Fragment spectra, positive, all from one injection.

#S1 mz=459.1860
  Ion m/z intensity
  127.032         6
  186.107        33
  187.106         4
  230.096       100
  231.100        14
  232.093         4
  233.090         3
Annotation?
[2M+H]+ of C9H15N3O2S; best candidate, uncertain: Ergothioneine, C[N+](C)(C)C(Cc1cnc([S-])[nH]1)C(=O)O. This ion alone may not settle the call. Eluted at 87 s.
Peak assignments: 232.093 C9H18N3S2+; 127.032 C5H7N2S+

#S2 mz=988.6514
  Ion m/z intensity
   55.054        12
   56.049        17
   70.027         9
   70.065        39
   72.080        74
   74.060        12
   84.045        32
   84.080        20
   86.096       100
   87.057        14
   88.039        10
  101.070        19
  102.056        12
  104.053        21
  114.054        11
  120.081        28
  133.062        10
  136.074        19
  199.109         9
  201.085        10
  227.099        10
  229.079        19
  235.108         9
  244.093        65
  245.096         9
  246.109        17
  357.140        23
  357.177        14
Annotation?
By mass alone: 120.081 C8H10N+, 114.054 C5H8NO2+, 101.070 C4H9N2O+, 88.039 C3H6NO2+, 86.096 C5H12N+, 84.080 C5H10N+, 84.045 C4H6NO+, 74.060 C3H8NO+, 72.080 C4H10N+, 70.065 C4H8N+, 56.049 C3H6N+, 55.054 C4H7+. Eluted at 769 s.

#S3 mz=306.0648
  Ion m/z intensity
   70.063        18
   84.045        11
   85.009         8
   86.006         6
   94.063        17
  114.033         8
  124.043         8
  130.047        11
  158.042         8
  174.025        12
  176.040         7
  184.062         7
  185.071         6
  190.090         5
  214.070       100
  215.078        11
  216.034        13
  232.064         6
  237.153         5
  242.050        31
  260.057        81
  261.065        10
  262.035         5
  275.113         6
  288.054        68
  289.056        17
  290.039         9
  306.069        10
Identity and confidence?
Tentative formulas, best first: C11H16NO7S+, score 0.43. Mass differences fit CH2O2 to 260.057. Eluted at 460 s.

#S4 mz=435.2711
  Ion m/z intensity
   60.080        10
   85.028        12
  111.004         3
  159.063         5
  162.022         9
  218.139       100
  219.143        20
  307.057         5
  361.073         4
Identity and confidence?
Best ion formula, uncertain: C20H39N2O8+. This spectrum alone may not be enough to confirm it. Eluted at 220 s.
Peak assignments: 218.139 C10H20NO4+; 85.028 C4H5O2+; 60.080 C3H10N+

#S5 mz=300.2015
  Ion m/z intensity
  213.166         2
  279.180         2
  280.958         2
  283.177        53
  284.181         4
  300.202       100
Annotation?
Composition C12H30NO7+; not identified further. A better scan would help confirm this. Eluted at 464 s.

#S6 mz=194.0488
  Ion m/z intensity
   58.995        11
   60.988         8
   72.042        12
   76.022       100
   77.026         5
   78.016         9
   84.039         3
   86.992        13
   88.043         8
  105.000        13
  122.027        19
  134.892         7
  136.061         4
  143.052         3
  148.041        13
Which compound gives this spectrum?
Likely formula C6H11NO4S ([M+H]+, ion C6H12NO4S+). Likely class: Carboxylic acids and derivatives. A better scan would help confirm this. Eluted at 246 s.
Ranked candidates for C6H11NO4S [M+H]+: Lactoylcysteine, CC(O)C(=O)NC(CS)C(=O)O, p=0.44; S-(2-Carboxyethyl)-L-cysteine, NC(CSCCC(=O)O)C(=O)O, p=0.03; something else, p=0.53
Peak assignments: 136.061 C4H10NO4+; 122.027 C3H8NO2S+; 105.000 C3H5O2S+; 76.022 C2H6NS+; 58.995 C2H3S+

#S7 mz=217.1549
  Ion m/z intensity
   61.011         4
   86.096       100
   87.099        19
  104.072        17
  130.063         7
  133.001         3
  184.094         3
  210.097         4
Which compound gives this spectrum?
Best ion formula, uncertain: C10H21N2O3+. This spectrum alone may not be enough to confirm it. Eluted at 456 s.
Peak assignments: 86.096 C5H12N+

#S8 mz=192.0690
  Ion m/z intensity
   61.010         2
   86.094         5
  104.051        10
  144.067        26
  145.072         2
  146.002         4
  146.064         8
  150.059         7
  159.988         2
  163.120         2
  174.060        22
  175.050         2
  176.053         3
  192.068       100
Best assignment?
Composition C7H14NO3S+; not identified further. A better scan would help confirm this. Eluted at 452 s.

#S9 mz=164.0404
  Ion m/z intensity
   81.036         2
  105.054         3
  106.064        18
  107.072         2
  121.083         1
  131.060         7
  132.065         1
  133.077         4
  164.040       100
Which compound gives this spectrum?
By mass alone: 131.060 C8H7N2+. Eluted at 590 s.

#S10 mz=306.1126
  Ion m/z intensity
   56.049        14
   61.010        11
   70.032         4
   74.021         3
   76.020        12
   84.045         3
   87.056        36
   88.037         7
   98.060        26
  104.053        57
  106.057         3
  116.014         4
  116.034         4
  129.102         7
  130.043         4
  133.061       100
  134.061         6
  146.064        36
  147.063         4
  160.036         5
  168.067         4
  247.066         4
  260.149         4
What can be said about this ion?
Tentatively N(alpha)-acetyl-methionyl-asparagine, CSCCC(NC(C)=O)C(=O)NC(CC(N)=O)C(=O)O or a related isomer (C11H19N3O5S, [M+H]+). Likely class: Carboxylic acids and derivatives. Eluted at 396 s.
Ranked candidates for C11H19N3O5S [M+H]+: N(alpha)-acetyl-methionyl-asparagine, CSCCC(NC(C)=O)C(=O)NC(CC(N)=O)C(=O)O, p=0.67; something else, p=0.33
Peak assignments: 133.061 C4H9N2O3+; 129.102 C6H13N2O+; 104.053 C4H10NS+; 98.060 C5H8NO+; 61.010 C2H5S+; 56.049 C3H6N+

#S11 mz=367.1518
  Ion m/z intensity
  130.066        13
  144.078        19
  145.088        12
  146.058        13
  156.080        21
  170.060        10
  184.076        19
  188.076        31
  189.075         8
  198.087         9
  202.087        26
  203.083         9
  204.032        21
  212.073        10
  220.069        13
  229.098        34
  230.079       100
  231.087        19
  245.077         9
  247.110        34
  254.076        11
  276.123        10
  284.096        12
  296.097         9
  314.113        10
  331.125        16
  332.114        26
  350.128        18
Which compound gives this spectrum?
Composition C17H23N2O7+; not identified further. A better scan would help confirm this. Eluted at 348 s.

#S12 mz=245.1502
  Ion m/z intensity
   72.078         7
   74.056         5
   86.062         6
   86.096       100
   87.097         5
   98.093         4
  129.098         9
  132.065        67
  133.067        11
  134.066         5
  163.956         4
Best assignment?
Tentatively hexanoylglutamine, CCCCCC(=O)NC(CCC(N)=O)C(=O)O or a related isomer (C11H20N2O4, [M+H]+). This spectrum alone may not be enough to confirm it. Eluted at 362 s.
Ranked candidates for C11H20N2O4 [M+H]+: hexanoylglutamine, CCCCCC(=O)NC(CCC(N)=O)C(=O)O, p=0.23; something else, p=0.77
Peak assignments: 132.065 C5H10NO3+; 86.096 C5H12N+

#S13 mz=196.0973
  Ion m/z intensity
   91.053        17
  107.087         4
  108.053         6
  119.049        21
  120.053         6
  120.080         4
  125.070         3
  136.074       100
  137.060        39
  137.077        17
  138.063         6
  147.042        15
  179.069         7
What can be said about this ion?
[M+H]+ of C10H13NO3, probably Tyrosine methyl ester, COC(=O)C(N)Cc1ccc(O)cc1. Likely class: Carboxylic acids and derivatives. A better scan would help confirm this. Eluted at 402 s.
Ranked candidates for C10H13NO3 [M+H]+: Tyrosine methyl ester, COC(=O)C(N)Cc1ccc(O)cc1, p=0.76; something else, p=0.24
Peak assignments: 137.060 C8H9O2+; 136.074 C8H10NO+ tyrosine immonium; 119.049 C8H7O+

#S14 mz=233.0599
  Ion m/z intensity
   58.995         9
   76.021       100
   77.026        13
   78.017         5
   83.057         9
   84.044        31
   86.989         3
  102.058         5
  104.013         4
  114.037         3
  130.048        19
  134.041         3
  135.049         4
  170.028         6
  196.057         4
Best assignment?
Best ion formula, uncertain: C8H13N2O4S+. This spectrum alone may not be enough to confirm it. Eluted at 121 s.
Ranked candidates: gamma-Glutamylcysteine, NC(CCC(=O)NC(CS)C(=O)O)C(=O)O as [M+H-H2O]+, p=0.30; PyroGlu-Cys, O=C1CCC(C(=O)NC(CS)C(=O)O)N1 as [M+H]+, p=0.04; something else, p=0.66
Peak assignments: 84.044 C4H6NO+; 76.021 C2H6NS+; 58.995 C2H3S+

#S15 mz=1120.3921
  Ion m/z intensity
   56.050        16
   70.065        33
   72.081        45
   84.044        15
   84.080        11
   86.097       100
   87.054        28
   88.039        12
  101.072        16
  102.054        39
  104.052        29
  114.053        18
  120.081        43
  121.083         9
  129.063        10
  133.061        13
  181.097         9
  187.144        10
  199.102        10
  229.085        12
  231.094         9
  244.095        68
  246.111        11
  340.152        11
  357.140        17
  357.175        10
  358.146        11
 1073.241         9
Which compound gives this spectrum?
By mass alone: 120.081 C8H10N+, 102.054 C4H8NO2+, 88.039 C3H6NO2+, 86.097 C5H12N+, 84.080 C5H10N+, 84.044 C4H6NO+, 72.081 C4H10N+, 70.065 C4H8N+, 56.050 C3H6N+. Eluted at 754 s.

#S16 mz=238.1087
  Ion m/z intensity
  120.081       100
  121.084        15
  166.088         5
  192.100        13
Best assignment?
[M+H]+ of C12H15NO4; best candidate, uncertain: N-lactoyl-phenylalanine, CC(O)C(=O)NC(Cc1ccccc1)C(=O)O. Eluted at 594 s.
Ranked candidates for C12H15NO4 [M+H]+: N-lactoyl-phenylalanine, CC(O)C(=O)NC(Cc1ccccc1)C(=O)O, p=0.58; 3-hydroxypropionyl phenylalanine, O=C(CCO)NC(Cc1ccccc1)C(=O)O, p=0.07; something else, p=0.35
Peak assignments: 192.100 C11H14NO2+; 120.081 C8H10N+

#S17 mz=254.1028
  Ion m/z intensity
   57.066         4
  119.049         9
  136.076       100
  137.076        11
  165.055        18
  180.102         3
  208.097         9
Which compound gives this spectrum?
[M+H]+ of C12H15NO5; best candidate, uncertain: N-Lactoyl-tyrosine (N-Lac-Tyr), CC(O)C(=O)NC(Cc1ccc(O)cc1)C(=O)O. Likely class: Carboxylic acids and derivatives. Eluted at 476 s.
Ranked candidates for C12H15NO5 [M+H]+: N-Lactoyl-tyrosine (N-Lac-Tyr), CC(O)C(=O)NC(Cc1ccc(O)cc1)C(=O)O, p=0.64; something else, p=0.36
Peak assignments: 208.097 C11H14NO3+; 165.055 C9H9O3+; 136.076 C8H10NO+; 119.049 C8H7O+

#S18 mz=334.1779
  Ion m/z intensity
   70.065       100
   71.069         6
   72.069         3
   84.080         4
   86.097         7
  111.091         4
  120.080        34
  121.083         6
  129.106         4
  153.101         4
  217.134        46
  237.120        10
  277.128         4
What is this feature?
Best ion formula, uncertain: C17H24N3O4+. Eluted at 503 s.
Peak assignments: 120.080 C8H10N+; 111.091 C6H11N2+; 86.097 C5H12N+; 84.080 C5H10N+; 70.065 C4H8N+

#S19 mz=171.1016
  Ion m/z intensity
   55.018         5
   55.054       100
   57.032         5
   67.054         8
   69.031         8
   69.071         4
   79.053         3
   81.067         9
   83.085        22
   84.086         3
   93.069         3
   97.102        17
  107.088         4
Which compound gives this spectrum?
Composition C9H15O3+; not identified further. A better scan would help confirm this. Eluted at 635 s.
Peak assignments: 83.085 C6H11+; 69.071 C5H9+; 67.054 C5H7+; 55.054 C4H7+; 55.018 C3H3O+

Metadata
Source: Homo sapiens
Instrument: 6545 Q-TOF LC/MS
Material: lung cancer cell lysate
Strain: A549
Study: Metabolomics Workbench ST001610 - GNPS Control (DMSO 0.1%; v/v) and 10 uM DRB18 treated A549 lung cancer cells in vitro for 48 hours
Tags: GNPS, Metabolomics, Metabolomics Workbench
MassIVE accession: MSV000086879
